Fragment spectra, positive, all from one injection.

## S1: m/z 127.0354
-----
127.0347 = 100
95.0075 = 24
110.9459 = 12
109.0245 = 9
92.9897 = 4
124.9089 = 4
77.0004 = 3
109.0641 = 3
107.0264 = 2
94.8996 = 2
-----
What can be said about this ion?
Likely magnesium adduct ion: MgC3H7N2O2+. This scan alone may not settle the call. tR 1088 s.

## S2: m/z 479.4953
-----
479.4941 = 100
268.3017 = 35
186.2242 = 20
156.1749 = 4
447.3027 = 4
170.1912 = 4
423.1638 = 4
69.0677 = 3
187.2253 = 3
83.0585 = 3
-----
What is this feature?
Ion C31H63N2O+, likely [M+H]+ of C31H62N2O; structure open. This scan alone may not settle the call. tR 1070 s.
Peak formulas, by exact mass: 156.1749: C10H22N+; 170.1912: C11H24N+; 268.3017: C18H38N+; 479.4941: C31H63N2O+ (precursor)
Structure candidates for C31H62N2O [M+H]+, most likely first: CCCCCCCCC=CCCCCCCCCNC(=O)NCCCCCCCCCCCC (in silico): 0.20; none of these: 0.80

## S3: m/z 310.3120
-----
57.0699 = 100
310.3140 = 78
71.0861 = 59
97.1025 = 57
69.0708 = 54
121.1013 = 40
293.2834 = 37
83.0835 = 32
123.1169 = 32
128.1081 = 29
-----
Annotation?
Mass differences fit NH3 to 293.2834. Candidate ion formulas, none certain: C20H40NO+, score 0.85. If right, neutral C20H39NO, [M+H]+. Assuming C20H40NO+: peaks explained: 293.2834 C20H37O+, 128.1081 C7H14NO+, 123.1169 C9H15+, 121.1013 C9H13+, 97.1025 C7H13+, 71.0861 C5H11+, 69.0708 C5H9+, 57.0699 C4H9+. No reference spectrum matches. tR 1072 s.

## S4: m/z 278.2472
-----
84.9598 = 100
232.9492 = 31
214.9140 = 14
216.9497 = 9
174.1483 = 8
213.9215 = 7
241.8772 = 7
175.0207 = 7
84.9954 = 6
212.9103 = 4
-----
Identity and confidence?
The ion is C16H33NNaO+. Another ion of the same compound would help confirm this. Much of the strong signal is not assigned to this ion. tR 1078 s.

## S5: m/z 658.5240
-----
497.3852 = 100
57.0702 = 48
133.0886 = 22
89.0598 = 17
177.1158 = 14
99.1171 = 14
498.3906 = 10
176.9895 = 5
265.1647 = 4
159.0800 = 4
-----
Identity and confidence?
Best ion formula, uncertain: C37H72NO8+. This scan alone may not settle the call. tR 1063 s.
Peak formulas, by exact mass: 57.0702: C4H9+; 99.1171: C7H15+; 159.0800: C11H11O+; 177.1158: C11H15NO+•; 265.1647: C12H25O6+; 497.3852: C29H53O6+

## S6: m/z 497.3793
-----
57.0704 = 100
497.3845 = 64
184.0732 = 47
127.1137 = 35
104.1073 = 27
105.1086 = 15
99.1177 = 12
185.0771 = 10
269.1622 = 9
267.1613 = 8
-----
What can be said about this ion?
Formula: undetermined. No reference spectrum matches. tR 1062 s.

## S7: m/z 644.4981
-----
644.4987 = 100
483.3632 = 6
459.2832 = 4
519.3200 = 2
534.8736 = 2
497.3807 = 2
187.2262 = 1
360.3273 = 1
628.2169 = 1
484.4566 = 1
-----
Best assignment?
The ion is C32H70NO11+. This scan alone may not settle the call. tR 1043 s.

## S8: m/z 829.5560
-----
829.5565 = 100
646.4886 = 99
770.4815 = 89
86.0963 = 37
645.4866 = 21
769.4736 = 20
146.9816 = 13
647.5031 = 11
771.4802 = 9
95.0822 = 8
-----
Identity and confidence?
A weak lead: PC 38:6, C46H80NO8P, [M+Na]+. The selected precursor is its M+1 isotope peak. tR 1041 s.

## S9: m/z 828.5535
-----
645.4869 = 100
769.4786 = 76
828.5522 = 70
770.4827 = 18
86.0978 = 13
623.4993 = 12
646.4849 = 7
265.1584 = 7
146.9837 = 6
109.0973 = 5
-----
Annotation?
Ion C46H80NNaO8P+, likely [M+Na]+ of C46H80NO8P; structure open. Likely class: Glycerophospholipids. tR 1054 s.
Peak formulas, by exact mass: 146.9837: C4H4O4P+; 769.4786: C43H71NaO8P+ loss of C3H9N; 828.5522: C46H80NNaO8P+ (precursor)

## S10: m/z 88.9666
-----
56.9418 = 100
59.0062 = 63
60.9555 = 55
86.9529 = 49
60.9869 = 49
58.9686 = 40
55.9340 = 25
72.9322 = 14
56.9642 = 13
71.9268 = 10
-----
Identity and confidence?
Reads as inorganic or metal-containing ion. tR 1084 s.

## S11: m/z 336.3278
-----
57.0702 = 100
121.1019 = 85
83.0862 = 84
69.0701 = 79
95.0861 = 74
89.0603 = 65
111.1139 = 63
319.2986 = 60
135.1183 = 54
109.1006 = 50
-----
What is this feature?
A weak lead: FA 22:2 amide, C22H41NO, [M+H]+. tR 1048 s.
Peak formulas, by exact mass: 57.0702: C4H9+; 69.0701: C5H9+; 83.0862: C6H11+; 95.0861: C7H11+; 109.1006: C8H13+; 121.1019: C9H13+; 135.1183: C10H15+; 319.2986: C22H39O+ loss of NH3

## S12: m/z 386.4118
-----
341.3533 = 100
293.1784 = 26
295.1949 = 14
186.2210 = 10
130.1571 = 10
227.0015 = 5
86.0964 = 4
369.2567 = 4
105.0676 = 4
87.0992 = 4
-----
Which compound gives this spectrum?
Mass differences fit C2H7N to 341.3533. Candidate ion formulas, none certain: C23H52N3O+, score 0.12. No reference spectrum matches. tR 1050 s.

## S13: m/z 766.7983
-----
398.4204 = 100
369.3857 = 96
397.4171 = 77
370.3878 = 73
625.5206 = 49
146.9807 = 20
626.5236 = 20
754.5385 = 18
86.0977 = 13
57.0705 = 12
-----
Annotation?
Formula: undetermined. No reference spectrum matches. tR 1067 s.

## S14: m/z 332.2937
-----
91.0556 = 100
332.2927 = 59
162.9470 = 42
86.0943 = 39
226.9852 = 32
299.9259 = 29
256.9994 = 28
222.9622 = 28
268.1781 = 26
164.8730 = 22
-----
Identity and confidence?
Best ion formula, uncertain: C20H39NNaO+. Another ion of the same compound would help confirm this. Much of the strong signal is not assigned to this ion. tR 1075 s.

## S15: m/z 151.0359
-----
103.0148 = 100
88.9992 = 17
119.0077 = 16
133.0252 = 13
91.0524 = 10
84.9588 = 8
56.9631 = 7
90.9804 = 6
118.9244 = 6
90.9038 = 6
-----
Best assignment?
Mass differences fit H2O to 133.0252. Candidate ion formulas, none certain: C3H7N2O5+, score 0.53. If right, neutral C3H6N2O5, [M+H]+. Assuming C3H7N2O5+: peaks explained: 133.0252 C3H5N2O4+, 103.0148 C2H3N2O3+. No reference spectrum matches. tR 1088 s.

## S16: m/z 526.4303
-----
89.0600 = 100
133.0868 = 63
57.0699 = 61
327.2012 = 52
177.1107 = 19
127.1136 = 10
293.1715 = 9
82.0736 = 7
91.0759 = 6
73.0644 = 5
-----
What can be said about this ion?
Tentatively CCCCCCCCCCCCCOCCOCCOCCOCCOCCOCCOCCO or a related isomer (C27H56O8, [M+NH4]+). tR 1059 s.
Peak formulas, by exact mass: 57.0699: C4H9+; 73.0644: C4H9O+; 91.0759: C4H11O2+; 327.2012: C14H31O8+
Structure candidates for C27H56O8 [M+NH4]+, most likely first: CCCCCCCCCCCCCOCCOCCOCCOCCOCCOCCOCCO: 0.65; CC(C)CCCCCCCCCCOCCOCCOCCOCCOCCOCCOCCO: 0.04; none of these: 0.31

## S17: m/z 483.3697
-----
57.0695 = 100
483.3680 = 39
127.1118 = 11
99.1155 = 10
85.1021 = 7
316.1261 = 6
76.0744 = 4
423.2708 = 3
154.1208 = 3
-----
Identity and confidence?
Best ion formula, uncertain: C28H51O6+. May be an in-source fragment. tR 1051 s.
Peak formulas, by exact mass: 57.0695: C4H9+; 85.1021: C6H13+; 127.1118: C8H15O+; 483.3680: C28H51O6+ (precursor)

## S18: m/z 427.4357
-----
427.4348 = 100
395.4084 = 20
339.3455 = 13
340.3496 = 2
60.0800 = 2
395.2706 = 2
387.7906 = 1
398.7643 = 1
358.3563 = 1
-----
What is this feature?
Mass differences fit CH4O to 395.4084. Formula: undetermined. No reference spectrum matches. tR 1075 s.

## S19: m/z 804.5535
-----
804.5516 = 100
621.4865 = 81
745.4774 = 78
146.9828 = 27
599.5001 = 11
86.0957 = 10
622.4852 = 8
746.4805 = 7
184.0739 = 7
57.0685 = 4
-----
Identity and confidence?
Ion C44H80NNaO8P+, likely [M+Na]+ of C44H80NO8P; structure open. Likely class: Glycerophospholipids. tR 1040 s.
Peak formulas, by exact mass: 86.0957: C5H12N+; 146.9828: C2H5NaO4P+; 745.4774: C41H71NaO8P+ loss of C3H9N; 804.5516: C44H80NNaO8P+ (precursor)

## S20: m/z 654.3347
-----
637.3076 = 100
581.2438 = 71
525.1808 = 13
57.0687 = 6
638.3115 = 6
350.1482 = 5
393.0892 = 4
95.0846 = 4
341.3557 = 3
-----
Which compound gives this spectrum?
Best ion formula, uncertain: C33H54NO8P2+. The call may need more than this one scan. tR 1049 s.
Peak formulas, by exact mass: 350.1482: C11H30NO7P2+; 525.1808: C25H35O8P2+; 581.2438: C29H43O8P2+ loss of C4H11N; 637.3076: C33H51O8P2+ loss of NH3
Structure candidates for C33H50O8P2 [M+NH4]+, most likely first: CC(C)(C)c1ccc(OP2(=O)OCC3(CO2)COP(=O)(Oc2ccc(C(C)(C)C)cc2C(C)(C)C)OC3)c(C(C)(C)C)c1: 0.34; none of these: 0.66

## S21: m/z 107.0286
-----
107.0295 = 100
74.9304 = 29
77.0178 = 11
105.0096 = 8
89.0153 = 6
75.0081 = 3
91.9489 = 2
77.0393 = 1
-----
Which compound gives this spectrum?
Mass differences fit CH2O to 77.0178. Formula: undetermined. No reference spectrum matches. tR 1084 s.

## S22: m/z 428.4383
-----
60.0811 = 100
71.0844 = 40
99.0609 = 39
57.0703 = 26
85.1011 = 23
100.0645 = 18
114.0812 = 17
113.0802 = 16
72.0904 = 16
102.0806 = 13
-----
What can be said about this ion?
Formula: undetermined. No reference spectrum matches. tR 1076 s.

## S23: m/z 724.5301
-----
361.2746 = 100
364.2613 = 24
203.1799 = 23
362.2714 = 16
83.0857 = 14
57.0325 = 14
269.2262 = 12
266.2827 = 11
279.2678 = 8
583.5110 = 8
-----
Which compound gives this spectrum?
Ion C41H75NO7P+, likely [M+H]+ of C41H74NO7P; structure open. Likely class: Glycerophospholipids. tR 1056 s.
Peak formulas, by exact mass: 57.0325: C3H5O+; 83.0857: C6H11+; 203.1799: C15H23+; 269.2262: C20H29+; 279.2678: C19H35O+; 361.2746: C23H37O3+; 362.2714: C22H36NO3+; 364.2613: C18H39NO4P+; 583.5110: C39H67O3+

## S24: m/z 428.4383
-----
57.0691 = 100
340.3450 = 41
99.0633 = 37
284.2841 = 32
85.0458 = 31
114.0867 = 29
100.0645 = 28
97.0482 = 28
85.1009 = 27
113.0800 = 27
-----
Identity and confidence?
Formula: undetermined. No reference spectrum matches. tR 1045 s.

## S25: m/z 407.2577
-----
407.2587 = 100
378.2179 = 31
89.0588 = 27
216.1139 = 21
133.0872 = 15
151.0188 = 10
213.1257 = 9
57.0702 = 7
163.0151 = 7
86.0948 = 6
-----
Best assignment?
Formula: undetermined. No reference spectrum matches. tR 1042 s.

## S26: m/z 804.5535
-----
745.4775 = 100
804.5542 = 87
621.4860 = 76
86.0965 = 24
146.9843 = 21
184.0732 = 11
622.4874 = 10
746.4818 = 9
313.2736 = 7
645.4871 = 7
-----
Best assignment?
The ion is C44H80NNaO8P+. Likely class: Glycerophospholipids. tR 1071 s.
Peak formulas, by exact mass: 86.0965: C5H12N+; 146.9843: C4H4O4P+; 313.2736: C19H37O3+; 745.4775: C41H71NaO8P+ loss of C3H9N; 804.5542: C44H80NNaO8P+ (precursor)

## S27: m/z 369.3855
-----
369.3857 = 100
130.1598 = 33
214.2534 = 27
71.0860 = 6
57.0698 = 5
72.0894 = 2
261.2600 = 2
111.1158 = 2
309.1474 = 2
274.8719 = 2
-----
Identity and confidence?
Tentatively 1-octyl-3-tetradecylurea, CCCCCCCCCCCCCCNC(=O)NCCCCCCCC or a related isomer (C23H48N2O, [M+H]+). Likely class: Organic carbonic acids and derivatives. tR 1086 s.
Peak formulas, by exact mass: 57.0698: C4H9+; 71.0860: C5H11+; 130.1598: C8H20N+; 214.2534: C14H32N+; 369.3857: C23H49N2O+ (precursor)
Structure candidates for C23H48N2O [M+H]+, most likely first: 1-octyl-3-tetradecylurea, CCCCCCCCCCCCCCNC(=O)NCCCCCCCC: 0.33; none of these: 0.67

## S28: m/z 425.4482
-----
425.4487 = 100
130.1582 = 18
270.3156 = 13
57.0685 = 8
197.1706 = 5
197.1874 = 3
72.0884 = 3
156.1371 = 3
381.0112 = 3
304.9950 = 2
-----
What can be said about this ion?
Best ion formula, uncertain: C27H57N2O+. tR 1070 s.
Peak formulas, by exact mass: 130.1582: C8H20N+; 270.3156: C18H40N+; 425.4487: C27H57N2O+ (precursor)
Structure candidates for C27H56N2O [M+H]+, most likely first: 1-octadecyl-3-octylurea, CCCCCCCCCCCCCCCCCCNC(=O)NCCCCCCCC: 0.14; 9-amino-N-octadecylnonanamide, CCCCCCCCCCCCCCCCCCNC(=O)CCCCCCCCN: 0.10; none of these: 0.76

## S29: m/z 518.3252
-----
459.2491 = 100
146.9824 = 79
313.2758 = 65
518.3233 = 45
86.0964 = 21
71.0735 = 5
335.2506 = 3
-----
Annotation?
A weak lead: LPC 16:0, C24H50NO7P, [M+Na]+. tR 1041 s.
Peak formulas, by exact mass: 86.0964: C5H12N+; 146.9824: C2H5NaO4P+; 313.2758: C19H37O3+; 459.2491: C21H41NaO7P+ loss of C3H9N; 518.3233: C24H50NNaO7P+ (precursor)

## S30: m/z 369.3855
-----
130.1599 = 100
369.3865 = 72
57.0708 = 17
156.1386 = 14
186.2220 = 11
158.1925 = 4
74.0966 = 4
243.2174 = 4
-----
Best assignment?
Ion C23H49N2O+, likely [M+H]+ of C23H48N2O; structure open. Likely class: Organic carbonic acids and derivatives. tR 1055 s.
Peak formulas, by exact mass: 57.0708: C4H9+; 130.1599: C8H20N+; 156.1386: C9H18NO+; 186.2220: C12H28N+; 369.3865: C23H49N2O+ (precursor)
Structure candidates for C23H48N2O [M+H]+, most likely first: CCCCCCCCCCCCCCNC(=O)N(CCCC)CCCC (in silico): 0.14; none of these: 0.86

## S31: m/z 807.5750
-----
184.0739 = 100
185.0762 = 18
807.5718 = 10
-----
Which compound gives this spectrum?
A weak lead: PC 38:6, C46H80NO8P, [M+H]+. The selected precursor is its M+1 isotope peak. tR 1057 s.

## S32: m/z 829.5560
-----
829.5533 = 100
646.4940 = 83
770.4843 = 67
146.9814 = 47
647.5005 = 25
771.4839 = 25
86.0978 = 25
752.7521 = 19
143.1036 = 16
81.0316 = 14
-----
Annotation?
A weak lead: PC O-38:7;O, C46H80NO8P, [M+Na]+. The selected precursor is its M+1 isotope peak. tR 1072 s.

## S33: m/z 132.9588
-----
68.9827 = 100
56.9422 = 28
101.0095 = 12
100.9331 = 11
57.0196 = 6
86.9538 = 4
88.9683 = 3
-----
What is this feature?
Reads as inorganic or metal-containing ion. tR 1079 s.

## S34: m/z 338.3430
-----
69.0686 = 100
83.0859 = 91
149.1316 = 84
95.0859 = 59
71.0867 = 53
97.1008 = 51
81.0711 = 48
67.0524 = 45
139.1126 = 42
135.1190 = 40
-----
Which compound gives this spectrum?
The ion is C22H44NO+. This scan alone may not settle the call. tR 1042 s.

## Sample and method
Species: Mus musculus
MS platform: 6545 Q-TOF LC/MS
Sample metadata: material: bronchoalveolar lavage fluid; extract: chloroform-methanol-water (1:3:1); health: healthy; latitude and longitude as deposited: 40.00 N, 83.02 W; treatment: no ARDS, untreated
Data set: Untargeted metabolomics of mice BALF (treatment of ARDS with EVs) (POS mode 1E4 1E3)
Keywords: BALF, Mouse, ARDS, lung inflammation, Extracellular vesicles
Accession: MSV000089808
